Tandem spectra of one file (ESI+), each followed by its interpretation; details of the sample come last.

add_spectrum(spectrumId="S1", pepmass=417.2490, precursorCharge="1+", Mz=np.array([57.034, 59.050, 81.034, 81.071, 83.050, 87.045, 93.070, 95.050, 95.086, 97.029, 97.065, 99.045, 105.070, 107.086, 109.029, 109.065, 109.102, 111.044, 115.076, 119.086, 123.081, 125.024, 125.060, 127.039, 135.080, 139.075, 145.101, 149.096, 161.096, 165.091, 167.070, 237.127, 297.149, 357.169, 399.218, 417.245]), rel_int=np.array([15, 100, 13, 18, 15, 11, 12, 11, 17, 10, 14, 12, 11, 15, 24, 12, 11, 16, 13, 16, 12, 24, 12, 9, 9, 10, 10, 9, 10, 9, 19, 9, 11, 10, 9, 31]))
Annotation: Tentative composition C21H37O8+. Eluted at 9.1 min.
Annotated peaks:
  417.245 C21H37O8+ (precursor)
  167.070 C9H11O3+
  165.091 C10H13O2+
  161.096 C11H13O+
  149.096 C10H13O+
  145.101 C11H13+
  139.075 C8H11O2+
  135.080 C9H11O+
  127.039 C6H7O3+
  125.060 C7H9O2+
  125.024 C6H5O3+
  119.086 C9H11+
  115.076 C6H11O2+
  111.044 C6H7O2+
  109.102 C8H13+
  109.065 C7H9O+
  109.029 C6H5O2+
  107.086 C8H11+
  105.070 C8H9+
  99.045 C5H7O2+
  97.065 C6H9O+
  97.029 C5H5O2+
  95.086 C7H11+
  95.050 C6H7O+
  93.070 C7H9+
  87.045 C4H7O2+
  83.050 C5H7O+
  81.071 C6H9+
  81.034 C5H5O+
  59.050 C3H7O+
  57.034 C3H5O+

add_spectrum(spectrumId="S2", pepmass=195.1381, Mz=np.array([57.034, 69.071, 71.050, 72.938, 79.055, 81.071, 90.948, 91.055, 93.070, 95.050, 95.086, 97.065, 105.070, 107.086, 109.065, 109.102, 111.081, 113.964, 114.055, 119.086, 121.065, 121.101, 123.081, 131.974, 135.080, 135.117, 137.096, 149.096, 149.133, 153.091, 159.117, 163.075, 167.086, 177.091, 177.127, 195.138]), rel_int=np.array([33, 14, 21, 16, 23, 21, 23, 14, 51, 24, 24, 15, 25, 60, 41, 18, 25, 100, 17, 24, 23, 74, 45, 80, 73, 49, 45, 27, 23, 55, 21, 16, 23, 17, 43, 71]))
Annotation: Ion C12H19O2+, likely [M+H]+ of C12H18O2; structure open. Eluted at 9.1 min.
Annotated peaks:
  195.138 C12H19O2+ (precursor)
  177.127 C12H17O+
  159.117 C12H15+
  153.091 C9H13O2+
  149.133 C11H17+
  149.096 C10H13O+
  137.096 C9H13O+
  135.117 C10H15+
  135.080 C9H11O+
  121.065 C8H9O+
  119.086 C9H11+
  111.081 C7H11O+
  109.102 C8H13+
  109.065 C7H9O+
  107.086 C8H11+
  105.070 C8H9+
  97.065 C6H9O+
  95.086 C7H11+
  95.050 C6H7O+
  93.070 C7H9+
  91.055 C7H7+
  81.071 C6H9+
  79.055 C6H7+
  71.050 C4H7O+
  69.071 C5H9+
  57.034 C3H5O+

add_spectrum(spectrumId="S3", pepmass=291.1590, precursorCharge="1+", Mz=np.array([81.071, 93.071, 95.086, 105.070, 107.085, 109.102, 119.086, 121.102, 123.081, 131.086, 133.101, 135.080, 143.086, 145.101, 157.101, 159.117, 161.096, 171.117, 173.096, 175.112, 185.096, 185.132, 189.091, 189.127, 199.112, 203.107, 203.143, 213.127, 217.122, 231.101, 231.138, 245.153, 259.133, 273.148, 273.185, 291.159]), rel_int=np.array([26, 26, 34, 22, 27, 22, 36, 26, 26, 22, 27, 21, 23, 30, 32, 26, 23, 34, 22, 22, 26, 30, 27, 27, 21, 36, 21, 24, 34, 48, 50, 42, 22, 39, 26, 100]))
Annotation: Composition C17H23O4+; not identified further. Eluted at 9.1 min.
Annotated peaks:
  291.159 C17H23O4+ (precursor)
  273.148 C17H21O3+
  259.133 C16H19O3+
  245.153 C16H21O2+
  231.101 C14H15O3+
  217.122 C14H17O2+
  213.127 C15H17O+
  203.143 C14H19O+
  203.107 C13H15O2+
  199.112 C14H15O+
  189.127 C13H17O+
  189.091 C12H13O2+
  185.132 C14H17+
  185.096 C13H13O+
  175.112 C12H15O+
  173.096 C12H13O+
  171.117 C13H15+
  161.096 C11H13O+
  159.117 C12H15+
  157.101 C12H13+
  145.101 C11H13+
  143.086 C11H11+
  135.080 C9H11O+
  131.086 C10H11+
  119.086 C9H11+
  109.102 C8H13+
  107.085 C8H11+
  105.070 C8H9+
  95.086 C7H11+
  93.071 C7H9+
  81.071 C6H9+

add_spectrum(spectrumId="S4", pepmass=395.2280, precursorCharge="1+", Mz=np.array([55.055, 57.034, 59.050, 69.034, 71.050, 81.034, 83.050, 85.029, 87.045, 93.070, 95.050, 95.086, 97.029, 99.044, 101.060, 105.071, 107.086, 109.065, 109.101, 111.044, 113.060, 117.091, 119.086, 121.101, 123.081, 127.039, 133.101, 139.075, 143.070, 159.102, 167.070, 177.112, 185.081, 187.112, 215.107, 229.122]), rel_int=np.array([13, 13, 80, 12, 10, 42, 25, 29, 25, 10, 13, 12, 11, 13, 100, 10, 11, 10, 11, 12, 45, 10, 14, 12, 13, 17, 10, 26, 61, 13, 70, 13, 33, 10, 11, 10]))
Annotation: Tentative composition C18H35O9+. Eluted at 9.1 min.
Annotated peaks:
  215.107 C14H15O2+
  187.112 C13H15O+
  185.081 C9H13O4+
  177.112 C8H17O4+
  167.070 C9H11O3+
  159.102 C8H15O3+
  143.070 C7H11O3+
  139.075 C8H11O2+
  127.039 C6H7O3+
  119.086 C9H11+
  117.091 C6H13O2+
  113.060 C6H9O2+
  111.044 C6H7O2+
  109.101 C8H13+
  109.065 C7H9O+
  107.086 C8H11+
  105.071 C8H9+
  101.060 C5H9O2+
  99.044 C5H7O2+
  97.029 C5H5O2+
  95.086 C7H11+
  95.050 C6H7O+
  93.070 C7H9+
  87.045 C4H7O2+
  85.029 C4H5O2+
  83.050 C5H7O+
  81.034 C5H5O+
  71.050 C4H7O+
  69.034 C4H5O+
  59.050 C3H7O+
  57.034 C3H5O+
  55.055 C4H7+

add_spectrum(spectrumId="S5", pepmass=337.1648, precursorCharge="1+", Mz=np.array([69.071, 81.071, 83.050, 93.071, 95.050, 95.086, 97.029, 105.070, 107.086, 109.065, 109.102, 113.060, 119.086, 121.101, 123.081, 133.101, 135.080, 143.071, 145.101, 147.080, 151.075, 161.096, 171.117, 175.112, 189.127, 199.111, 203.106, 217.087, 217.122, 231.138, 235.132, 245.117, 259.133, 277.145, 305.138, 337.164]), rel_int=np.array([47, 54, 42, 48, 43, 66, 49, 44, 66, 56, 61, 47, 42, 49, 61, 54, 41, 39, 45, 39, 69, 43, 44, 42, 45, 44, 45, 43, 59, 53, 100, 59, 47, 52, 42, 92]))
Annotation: Composition C18H25O6+; not identified further. Eluted at 9.1 min.
Annotated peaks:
  337.164 C18H25O6+ (precursor)
  305.138 C17H21O5+
  277.145 C16H21O4+
  259.133 C16H19O3+
  245.117 C15H17O3+
  231.138 C15H19O2+
  217.122 C14H17O2+
  217.087 C13H13O3+
  203.106 C13H15O2+
  199.111 C14H15O+
  175.112 C12H15O+
  171.117 C13H15+
  161.096 C11H13O+
  151.075 C9H11O2+
  147.080 C10H11O+
  145.101 C11H13+
  143.071 C7H11O3+
  135.080 C9H11O+
  119.086 C9H11+
  113.060 C6H9O2+
  109.102 C8H13+
  109.065 C7H9O+
  107.086 C8H11+
  105.070 C8H9+
  97.029 C5H5O2+
  95.086 C7H11+
  95.050 C6H7O+
  93.071 C7H9+
  83.050 C5H7O+
  81.071 C6H9+
  69.071 C5H9+

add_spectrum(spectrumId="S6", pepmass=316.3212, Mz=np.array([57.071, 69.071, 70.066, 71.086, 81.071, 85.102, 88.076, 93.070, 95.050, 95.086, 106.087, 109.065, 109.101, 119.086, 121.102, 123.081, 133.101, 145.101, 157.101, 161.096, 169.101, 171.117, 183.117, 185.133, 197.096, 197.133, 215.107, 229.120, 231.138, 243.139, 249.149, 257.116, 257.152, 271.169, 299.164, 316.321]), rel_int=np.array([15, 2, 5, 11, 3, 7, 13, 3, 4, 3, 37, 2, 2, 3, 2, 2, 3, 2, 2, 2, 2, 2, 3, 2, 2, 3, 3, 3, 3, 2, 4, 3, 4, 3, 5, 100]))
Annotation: Tentative composition C19H42NO2+. Eluted at 9.2 min.
Annotated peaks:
  316.321 C19H42NO2+ (precursor)
  109.101 C8H13+
  95.086 C7H11+
  93.070 C7H9+
  85.102 C6H13+
  81.071 C6H9+
  71.086 C5H11+
  69.071 C5H9+
  57.071 C4H9+

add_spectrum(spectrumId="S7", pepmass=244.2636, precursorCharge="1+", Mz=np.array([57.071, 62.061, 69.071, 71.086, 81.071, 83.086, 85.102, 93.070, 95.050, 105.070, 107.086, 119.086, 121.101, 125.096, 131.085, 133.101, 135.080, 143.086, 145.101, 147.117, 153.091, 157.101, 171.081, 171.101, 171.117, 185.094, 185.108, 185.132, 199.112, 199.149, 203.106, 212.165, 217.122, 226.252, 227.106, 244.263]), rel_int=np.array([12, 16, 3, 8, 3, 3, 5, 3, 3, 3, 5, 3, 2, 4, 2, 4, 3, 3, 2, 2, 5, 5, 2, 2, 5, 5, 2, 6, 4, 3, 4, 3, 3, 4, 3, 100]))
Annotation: Composition C15H34NO+; not identified further. Eluted at 9.2 min.

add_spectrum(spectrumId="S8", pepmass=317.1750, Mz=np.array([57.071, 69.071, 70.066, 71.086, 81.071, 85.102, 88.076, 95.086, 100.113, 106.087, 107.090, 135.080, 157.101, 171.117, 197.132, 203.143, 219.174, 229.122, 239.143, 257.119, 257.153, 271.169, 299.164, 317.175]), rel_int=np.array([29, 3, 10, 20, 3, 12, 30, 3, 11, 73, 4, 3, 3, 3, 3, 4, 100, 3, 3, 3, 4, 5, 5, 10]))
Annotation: Fragments with one fitting formula: 106.087 C4H12NO2+, 100.113 C6H14N+, 88.076 C4H10NO+, 85.102 C6H13+, 71.086 C5H11+, 70.066 C4H8N+. No formula scored well. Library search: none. Eluted at 9.2 min.

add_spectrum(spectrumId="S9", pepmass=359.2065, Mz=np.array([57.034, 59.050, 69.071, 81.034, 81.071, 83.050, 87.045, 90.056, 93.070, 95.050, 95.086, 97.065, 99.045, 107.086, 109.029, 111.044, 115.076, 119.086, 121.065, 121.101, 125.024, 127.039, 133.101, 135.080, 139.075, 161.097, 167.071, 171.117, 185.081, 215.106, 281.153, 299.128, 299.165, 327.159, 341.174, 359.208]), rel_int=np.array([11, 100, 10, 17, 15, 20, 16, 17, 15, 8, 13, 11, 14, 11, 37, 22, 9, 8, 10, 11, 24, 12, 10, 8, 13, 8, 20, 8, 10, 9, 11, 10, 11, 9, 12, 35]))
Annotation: Ion C18H31O7+, likely [M+H]+ of C18H30O7; structure open. Eluted at 9.2 min.
Annotated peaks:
  359.208 C18H31O7+ (precursor)
  185.081 C9H13O4+
  171.117 C13H15+
  167.071 C9H11O3+
  161.097 C11H13O+
  139.075 C8H11O2+
  135.080 C9H11O+
  127.039 C6H7O3+
  125.024 C6H5O3+
  121.065 C8H9O+
  119.086 C9H11+
  115.076 C6H11O2+
  111.044 C6H7O2+
  109.029 C6H5O2+
  107.086 C8H11+
  99.045 C5H7O2+
  97.065 C6H9O+
  95.086 C7H11+
  95.050 C6H7O+
  93.070 C7H9+
  87.045 C4H7O2+
  83.050 C5H7O+
  81.071 C6H9+
  81.034 C5H5O+
  69.071 C5H9+
  59.050 C3H7O+
  57.034 C3H5O+

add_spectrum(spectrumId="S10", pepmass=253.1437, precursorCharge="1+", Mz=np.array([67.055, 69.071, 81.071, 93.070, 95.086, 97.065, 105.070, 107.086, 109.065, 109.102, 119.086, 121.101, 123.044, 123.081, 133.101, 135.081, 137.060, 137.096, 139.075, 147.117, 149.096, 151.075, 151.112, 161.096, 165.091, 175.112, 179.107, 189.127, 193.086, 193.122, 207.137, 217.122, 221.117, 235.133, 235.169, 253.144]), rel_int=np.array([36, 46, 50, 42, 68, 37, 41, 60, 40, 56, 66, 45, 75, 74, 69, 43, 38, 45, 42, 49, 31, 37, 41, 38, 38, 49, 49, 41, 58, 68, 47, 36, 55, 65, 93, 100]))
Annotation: Composition C14H21O4+; not identified further. Eluted at 9.2 min.
Annotated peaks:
  253.144 C14H21O4+ (precursor)
  235.133 C14H19O3+
  221.117 C13H17O3+
  217.122 C14H17O2+
  193.122 C12H17O2+
  193.086 C11H13O3+
  189.127 C13H17O+
  179.107 C11H15O2+
  175.112 C12H15O+
  165.091 C10H13O2+
  161.096 C11H13O+
  151.112 C10H15O+
  151.075 C9H11O2+
  149.096 C10H13O+
  147.117 C11H15+
  139.075 C8H11O2+
  137.096 C9H13O+
  137.060 C8H9O2+
  135.081 C9H11O+
  123.044 C7H7O2+
  119.086 C9H11+
  109.102 C8H13+
  109.065 C7H9O+
  107.086 C8H11+
  105.070 C8H9+
  97.065 C6H9O+
  95.086 C7H11+
  93.070 C7H9+
  81.071 C6H9+
  69.071 C5H9+
  67.055 C5H7+

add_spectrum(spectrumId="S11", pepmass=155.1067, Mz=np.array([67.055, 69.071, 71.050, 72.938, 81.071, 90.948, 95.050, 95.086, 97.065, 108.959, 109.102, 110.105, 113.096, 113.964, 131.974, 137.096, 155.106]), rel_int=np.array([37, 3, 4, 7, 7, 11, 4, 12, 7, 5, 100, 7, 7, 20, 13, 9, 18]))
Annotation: Ion C9H15O2+, likely [M+H]+ of C9H14O2; structure open. Eluted at 9.3 min.
Annotated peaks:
  155.106 C9H15O2+ (precursor)
  137.096 C9H13O+
  113.096 C7H13O+
  109.102 C8H13+
  97.065 C6H9O+
  95.086 C7H11+
  81.071 C6H9+
  67.055 C5H7+

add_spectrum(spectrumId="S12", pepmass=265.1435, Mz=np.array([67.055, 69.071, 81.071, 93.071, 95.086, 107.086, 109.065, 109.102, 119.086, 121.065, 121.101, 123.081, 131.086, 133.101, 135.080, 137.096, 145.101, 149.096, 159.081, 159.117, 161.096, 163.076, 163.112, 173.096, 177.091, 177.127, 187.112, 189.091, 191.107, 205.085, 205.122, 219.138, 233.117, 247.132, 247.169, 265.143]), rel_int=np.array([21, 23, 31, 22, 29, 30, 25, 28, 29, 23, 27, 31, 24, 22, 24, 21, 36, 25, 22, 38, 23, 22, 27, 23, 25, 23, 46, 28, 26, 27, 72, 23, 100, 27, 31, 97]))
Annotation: Neutral losses: CH4O to 233.117, CH2O2 to 219.138, C2H4O2 to 205.122, C6H10O4 to 119.086. Fragments with one fitting formula: 159.117 C12H15+, 145.101 C11H13+, 137.096 C9H13O+, 135.080 C9H11O+, 131.086 C10H11+, 121.065 C8H9O+, 119.086 C9H11+, 109.102 C8H13+, 109.065 C7H9O+, 107.086 C8H11+, 95.086 C7H11+, 93.071 C7H9+, 81.071 C6H9+. No formula scored well. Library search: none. Eluted at 9.3 min.

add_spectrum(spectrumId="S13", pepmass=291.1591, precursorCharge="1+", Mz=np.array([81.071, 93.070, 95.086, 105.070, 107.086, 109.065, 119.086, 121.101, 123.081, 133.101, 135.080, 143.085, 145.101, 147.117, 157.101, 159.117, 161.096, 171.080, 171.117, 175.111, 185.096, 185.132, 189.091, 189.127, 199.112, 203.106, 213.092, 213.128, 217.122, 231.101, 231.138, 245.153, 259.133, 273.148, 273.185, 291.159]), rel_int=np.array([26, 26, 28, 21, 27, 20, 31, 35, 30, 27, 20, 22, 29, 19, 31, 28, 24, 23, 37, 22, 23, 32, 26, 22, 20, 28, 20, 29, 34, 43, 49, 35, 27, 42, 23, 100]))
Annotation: Composition C17H23O4+; not identified further. Eluted at 9.3 min.
Annotated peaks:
  291.159 C17H23O4+ (precursor)
  273.148 C17H21O3+
  259.133 C16H19O3+
  245.153 C16H21O2+
  217.122 C14H17O2+
  213.128 C15H17O+
  213.092 C14H13O2+
  203.106 C13H15O2+
  199.112 C14H15O+
  189.127 C13H17O+
  189.091 C12H13O2+
  185.132 C14H17+
  185.096 C13H13O+
  175.111 C12H15O+
  171.117 C13H15+
  171.080 C12H11O+
  161.096 C11H13O+
  159.117 C12H15+
  157.101 C12H13+
  147.117 C11H15+
  145.101 C11H13+
  143.085 C11H11+
  135.080 C9H11O+
  119.086 C9H11+
  109.065 C7H9O+
  107.086 C8H11+
  105.070 C8H9+
  95.086 C7H11+
  93.070 C7H9+
  81.071 C6H9+

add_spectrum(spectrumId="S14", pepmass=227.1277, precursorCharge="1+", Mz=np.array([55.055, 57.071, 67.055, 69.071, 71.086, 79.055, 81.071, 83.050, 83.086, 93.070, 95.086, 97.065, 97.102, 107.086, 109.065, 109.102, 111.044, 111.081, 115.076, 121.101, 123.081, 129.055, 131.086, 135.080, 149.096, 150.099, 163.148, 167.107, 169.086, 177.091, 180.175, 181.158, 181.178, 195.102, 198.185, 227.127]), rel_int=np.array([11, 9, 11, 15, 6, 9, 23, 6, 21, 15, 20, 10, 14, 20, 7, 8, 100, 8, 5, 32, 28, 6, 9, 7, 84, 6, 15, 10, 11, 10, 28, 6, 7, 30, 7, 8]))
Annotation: Ion C12H19O4+, likely [M+H]+ of C12H18O4; structure open. Eluted at 9.3 min.
Annotated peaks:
  227.127 C12H19O4+ (precursor)
  195.102 C11H15O3+
  177.091 C11H13O2+
  169.086 C9H13O3+
  167.107 C10H15O2+
  149.096 C10H13O+
  135.080 C9H11O+
  131.086 C10H11+
  129.055 C6H9O3+
  115.076 C6H11O2+
  111.081 C7H11O+
  111.044 C6H7O2+
  109.102 C8H13+
  109.065 C7H9O+
  107.086 C8H11+
  97.102 C7H13+
  97.065 C6H9O+
  95.086 C7H11+
  93.070 C7H9+
  83.086 C6H11+
  83.050 C5H7O+
  81.071 C6H9+
  79.055 C6H7+
  71.086 C5H11+
  69.071 C5H9+
  67.055 C5H7+
  57.071 C4H9+
  55.055 C4H7+

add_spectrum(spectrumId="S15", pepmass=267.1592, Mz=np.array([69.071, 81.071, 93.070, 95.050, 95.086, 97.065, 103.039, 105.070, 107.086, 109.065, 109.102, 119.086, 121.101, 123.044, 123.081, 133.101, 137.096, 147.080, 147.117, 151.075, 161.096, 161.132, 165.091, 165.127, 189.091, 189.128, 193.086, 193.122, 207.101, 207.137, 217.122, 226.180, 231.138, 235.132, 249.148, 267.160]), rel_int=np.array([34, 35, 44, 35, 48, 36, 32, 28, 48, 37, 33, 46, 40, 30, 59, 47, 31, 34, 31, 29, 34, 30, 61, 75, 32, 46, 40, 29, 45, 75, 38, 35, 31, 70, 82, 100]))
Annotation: Composition C15H23O4+; not identified further. Eluted at 9.3 min.
Annotated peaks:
  267.160 C15H23O4+ (precursor)
  231.138 C15H19O2+
  217.122 C14H17O2+
  193.122 C12H17O2+
  193.086 C11H13O3+
  189.128 C13H17O+
  189.091 C12H13O2+
  165.127 C11H17O+
  165.091 C10H13O2+
  161.132 C12H17+
  161.096 C11H13O+
  151.075 C9H11O2+
  147.117 C11H15+
  147.080 C10H11O+
  137.096 C9H13O+
  123.044 C7H7O2+
  119.086 C9H11+
  109.102 C8H13+
  109.065 C7H9O+
  107.086 C8H11+
  105.070 C8H9+
  103.039 C4H7O3+
  97.065 C6H9O+
  95.086 C7H11+
  95.050 C6H7O+
  93.070 C7H9+
  81.071 C6H9+
  69.071 C5H9+

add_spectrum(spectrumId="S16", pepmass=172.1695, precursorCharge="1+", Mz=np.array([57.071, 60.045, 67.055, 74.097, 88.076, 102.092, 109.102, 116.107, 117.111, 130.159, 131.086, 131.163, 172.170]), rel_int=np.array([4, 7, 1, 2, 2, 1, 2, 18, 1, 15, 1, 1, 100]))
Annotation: Likely N,N-Dibutylacetamide, CCCCN(CCCC)C(C)=O (C10H21NO, [M+H]+). Eluted at 9.4 min.
Structure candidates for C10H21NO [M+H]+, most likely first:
  N,N-Dibutylacetamide, CCCCN(CCCC)C(C)=O: 0.71
  something else: 0.29
Annotated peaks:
  172.170 C10H22NO+ (precursor)
  130.159 C8H20N+
  116.107 C6H14NO+
  109.102 C8H13+
  88.076 C4H10NO+
  74.097 C4H12N+
  67.055 C5H7+
  60.045 C2H6NO+
  57.071 C4H9+

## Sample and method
Listed for the study as a whole: Synechococcus, environmental samples
MS platform: Q Exactive
Run details: method: Pos mode, MS2
Title: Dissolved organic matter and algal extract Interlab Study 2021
